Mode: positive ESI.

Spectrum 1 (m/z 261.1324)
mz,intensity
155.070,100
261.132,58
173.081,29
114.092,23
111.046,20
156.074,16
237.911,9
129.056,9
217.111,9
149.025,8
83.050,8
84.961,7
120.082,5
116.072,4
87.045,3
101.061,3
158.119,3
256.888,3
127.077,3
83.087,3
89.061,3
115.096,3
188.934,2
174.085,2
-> Probably not a sample metabolite as such: magnesium adduct ion, MgC12H19N3O2+. (p = 0.65). tR 1.7 min.

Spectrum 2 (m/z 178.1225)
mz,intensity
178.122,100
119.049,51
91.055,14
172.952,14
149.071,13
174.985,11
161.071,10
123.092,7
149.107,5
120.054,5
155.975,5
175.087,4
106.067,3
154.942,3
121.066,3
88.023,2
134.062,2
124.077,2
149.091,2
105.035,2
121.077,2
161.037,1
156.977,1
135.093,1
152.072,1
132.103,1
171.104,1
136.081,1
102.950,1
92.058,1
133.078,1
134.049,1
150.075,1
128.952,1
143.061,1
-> The ion is C11H16NO+. tR 1.7 min.

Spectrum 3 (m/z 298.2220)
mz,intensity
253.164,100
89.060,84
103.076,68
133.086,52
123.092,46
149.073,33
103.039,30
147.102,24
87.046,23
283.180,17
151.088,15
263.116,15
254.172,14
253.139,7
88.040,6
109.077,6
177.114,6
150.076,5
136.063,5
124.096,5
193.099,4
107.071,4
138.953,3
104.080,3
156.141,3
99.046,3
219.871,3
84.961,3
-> Tentative composition C13H32NO6+. (p = 0.57). tR 1.7 min.
Peaks:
  87.046 C4H7O2+
  89.060 C4H9O2+
  103.039 C4H7O3+
  103.076 C5H11O2+
  107.071 C4H11O3+
  147.102 C7H15O3+
  253.164 C11H25O6+

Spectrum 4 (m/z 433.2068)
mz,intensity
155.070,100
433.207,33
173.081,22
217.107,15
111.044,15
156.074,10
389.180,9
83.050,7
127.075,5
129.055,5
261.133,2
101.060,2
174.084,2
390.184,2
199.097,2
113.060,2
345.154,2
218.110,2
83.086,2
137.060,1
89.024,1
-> Tentatively 1,4,7,14,17,20-hexaoxacyclohexacosane-8,13,21,26-tetrone, O=C1CCCCC(=O)OCCOCCOC(=O)CCCCC(=O)OCCOCCO1 (C20H32O10, [M+H]+). Class: Carboxylic acids and derivatives. (p = 0.67). tR 1.6 min.
Peaks:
  83.050 C5H7O+
  111.044 C6H7O2+
  127.075 C7H11O2+
  129.055 C6H9O3+
  389.180 C18H29O9+
  433.207 C20H33O10+ (precursor)
Structure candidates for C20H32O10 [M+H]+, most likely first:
  0.67 1,4,7,14,17,20-hexaoxacyclohexacosane-8,13,21,26-tetrone, O=C1CCCCC(=O)OCCOCCOC(=O)CCCCC(=O)OCCOCCO1
  0.33 none of these

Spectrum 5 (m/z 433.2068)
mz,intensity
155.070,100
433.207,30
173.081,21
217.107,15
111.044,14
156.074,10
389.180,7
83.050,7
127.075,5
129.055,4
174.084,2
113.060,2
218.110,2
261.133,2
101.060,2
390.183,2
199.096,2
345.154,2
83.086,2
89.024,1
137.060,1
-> Tentatively 1,4,7,14,17,20-hexaoxacyclohexacosane-8,13,21,26-tetrone, O=C1CCCCC(=O)OCCOCCOC(=O)CCCCC(=O)OCCOCCO1 (C20H32O10, [M+H]+). (p = 0.67). tR 1.7 min.
Peaks:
  83.050 C5H7O+
  111.044 C6H7O2+
  127.075 C7H11O2+
  129.055 C6H9O3+
  389.180 C18H29O9+
  433.207 C20H33O10+ (precursor)
Structure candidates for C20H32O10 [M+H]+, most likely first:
  0.67 1,4,7,14,17,20-hexaoxacyclohexacosane-8,13,21,26-tetrone, O=C1CCCCC(=O)OCCOCCOC(=O)CCCCC(=O)OCCOCCO1
  0.33 none of these

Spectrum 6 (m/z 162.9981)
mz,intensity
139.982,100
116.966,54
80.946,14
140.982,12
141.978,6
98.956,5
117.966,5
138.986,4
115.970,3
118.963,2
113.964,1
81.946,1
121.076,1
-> Reads as inorganic or metal-containing ion. (p = 0.80). tR 1.7 min.

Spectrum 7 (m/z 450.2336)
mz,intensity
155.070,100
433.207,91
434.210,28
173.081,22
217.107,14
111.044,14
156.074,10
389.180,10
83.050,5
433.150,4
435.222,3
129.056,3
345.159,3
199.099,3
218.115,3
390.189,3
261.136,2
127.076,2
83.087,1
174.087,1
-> [M+NH4]+ of C20H32O10, probably 1,4,7,14,17,20-hexaoxacyclohexacosane-8,13,21,26-tetrone, O=C1CCCCC(=O)OCCOCCOC(=O)CCCCC(=O)OCCOCCO1. Class: Carboxylic acids and derivatives. (p = 0.74). tR 1.7 min.
Peaks:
  83.050 C5H7O+
  111.044 C6H7O2+
  389.180 C18H29O9+
  433.207 C20H33O10+
Structure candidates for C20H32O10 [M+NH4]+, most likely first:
  0.74 1,4,7,14,17,20-hexaoxacyclohexacosane-8,13,21,26-tetrone, O=C1CCCCC(=O)OCCOCCOC(=O)CCCCC(=O)OCCOCCO1
  0.26 none of these

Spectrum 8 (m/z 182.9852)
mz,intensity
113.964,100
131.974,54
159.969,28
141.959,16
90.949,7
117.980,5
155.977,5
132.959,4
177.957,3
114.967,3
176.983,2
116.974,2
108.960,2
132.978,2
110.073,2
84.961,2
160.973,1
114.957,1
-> Reads as inorganic or metal-containing ion. (p = 0.80). tR 1.7 min.

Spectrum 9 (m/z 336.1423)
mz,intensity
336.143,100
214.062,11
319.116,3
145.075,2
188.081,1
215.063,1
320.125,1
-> Likely formula C16H19N5O2 ([M+Na]+, ion C16H19N5NaO2+). (p = 0.82). tR 1.6 min.
Peaks:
  145.075 C9H9N2+
  319.116 C16H16N4NaO2+
  336.143 C16H19N5NaO2+ (precursor)

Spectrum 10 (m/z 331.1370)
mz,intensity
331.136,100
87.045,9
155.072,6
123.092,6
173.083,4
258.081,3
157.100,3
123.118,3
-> Tentative composition C13H24NaO8+. Another ion of the same compound would help confirm this. (p = 0.87). tR 1.7 min.
Peaks:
  87.045 C4H7O2+
  123.118 C9H15+
  331.136 C13H24NaO8+ (precursor)

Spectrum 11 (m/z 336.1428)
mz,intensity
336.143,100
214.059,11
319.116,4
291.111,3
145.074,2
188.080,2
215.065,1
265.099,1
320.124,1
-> Tentative composition C16H19N5NaO2+. This scan alone may not settle the call. (p = 0.67). tR 1.7 min.
Peaks:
  188.080 C8H11N3NaO+
  214.059 C9H9N3NaO2+
  319.116 C16H16N4NaO2+
  336.143 C16H19N5NaO2+ (precursor)

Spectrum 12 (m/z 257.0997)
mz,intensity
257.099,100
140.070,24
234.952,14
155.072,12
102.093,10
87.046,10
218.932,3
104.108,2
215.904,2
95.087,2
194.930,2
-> The ion is C10H18NaO6+. Another ion of the same compound would help confirm this. tR 1.6 min.

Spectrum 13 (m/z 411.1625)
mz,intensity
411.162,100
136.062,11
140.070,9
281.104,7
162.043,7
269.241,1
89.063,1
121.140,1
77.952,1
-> Likely formula C16H22N6O7 ([M+H]+, ion C16H23N6O7+). This scan alone may not settle the call. (p = 0.73). tR 1.7 min.
Peaks:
  162.043 C8H6N2O2+•
  411.162 C16H23N6O7+ (precursor)

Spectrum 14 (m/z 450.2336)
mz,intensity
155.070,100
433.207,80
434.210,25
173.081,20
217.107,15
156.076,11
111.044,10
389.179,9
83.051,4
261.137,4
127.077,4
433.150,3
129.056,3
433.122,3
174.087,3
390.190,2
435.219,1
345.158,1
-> [M+NH4]+ of C20H32O10, probably 1,4,7,14,17,20-hexaoxacyclohexacosane-8,13,21,26-tetrone, O=C1CCCCC(=O)OCCOCCOC(=O)CCCCC(=O)OCCOCCO1. Class: Carboxylic acids and derivatives. (p = 0.74). tR 1.8 min.
Peaks:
  111.044 C6H7O2+
  389.179 C18H29O9+
  433.207 C20H33O10+
Structure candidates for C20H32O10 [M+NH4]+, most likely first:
  0.74 1,4,7,14,17,20-hexaoxacyclohexacosane-8,13,21,26-tetrone, O=C1CCCCC(=O)OCCOCCOC(=O)CCCCC(=O)OCCOCCO1
  0.26 none of these

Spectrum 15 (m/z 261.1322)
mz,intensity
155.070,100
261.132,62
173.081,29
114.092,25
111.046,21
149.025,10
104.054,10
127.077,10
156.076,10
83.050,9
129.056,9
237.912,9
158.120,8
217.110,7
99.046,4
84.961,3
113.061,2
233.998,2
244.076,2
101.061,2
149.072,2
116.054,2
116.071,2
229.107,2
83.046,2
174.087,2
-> Probably not a sample metabolite as such: magnesium adduct ion, MgC12H19N3O2+. (p = 0.65). tR 1.6 min.

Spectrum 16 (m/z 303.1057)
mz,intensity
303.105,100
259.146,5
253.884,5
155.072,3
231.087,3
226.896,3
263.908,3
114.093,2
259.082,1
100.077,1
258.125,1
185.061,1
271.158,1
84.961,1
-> Tentative composition C11H20NaO8+. This scan alone may not settle the call. tR 1.7 min.

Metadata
Source: Homo sapiens
MS platform: Q Exactive
Study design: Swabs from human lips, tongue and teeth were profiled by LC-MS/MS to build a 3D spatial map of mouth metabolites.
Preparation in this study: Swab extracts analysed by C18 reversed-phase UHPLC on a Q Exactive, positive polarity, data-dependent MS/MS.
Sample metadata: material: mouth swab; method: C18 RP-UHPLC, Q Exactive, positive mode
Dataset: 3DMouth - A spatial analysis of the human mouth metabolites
